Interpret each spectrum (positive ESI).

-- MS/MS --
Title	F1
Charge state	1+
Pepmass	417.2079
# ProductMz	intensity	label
81.0698	19	C6H9+
83.0854	37	C6H11+
91.8664	17
93.0698	17
103.0388	22	C4H7O3+
109.1009	24	C8H13+
123.1167	24	C9H15+
155.1426	25	C10H19O+
162.1231	17
185.1535	55
205.0846	16
215.0515	43	C7H12NaO6+
245.0621	24	C8H14NaO7+
297.1644	26	C14H26NaO5+
327.1756	419	C15H28NaO6+ (loss of C3H6O3)
357.1855	130	C16H30NaO7+ (loss of C2H4O2)
387.1966	317	C17H32NaO8+ (loss of CH2O)
417.2082	999	C18H34NaO9+ (precursor)
Call: Ion C18H34NaO9+, likely [M+Na]+ of C18H34O9; structure open. Another ion of the same compound would help confirm this. (p = 0.84). tR 5.9 min.

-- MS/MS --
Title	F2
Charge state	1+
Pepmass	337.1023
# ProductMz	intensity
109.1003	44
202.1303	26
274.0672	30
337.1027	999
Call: Ion formula probably C18H18NaO5+. tR 5.7 min.

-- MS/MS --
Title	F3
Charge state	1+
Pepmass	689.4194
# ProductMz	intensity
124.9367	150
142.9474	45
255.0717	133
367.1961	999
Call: Ranked ion formulas (unconfirmed): C35H67N2O5P2S+ 0.21. tR 5.9 min.

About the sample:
Instrument: Q Exactive
Sample: run type: blank
Title: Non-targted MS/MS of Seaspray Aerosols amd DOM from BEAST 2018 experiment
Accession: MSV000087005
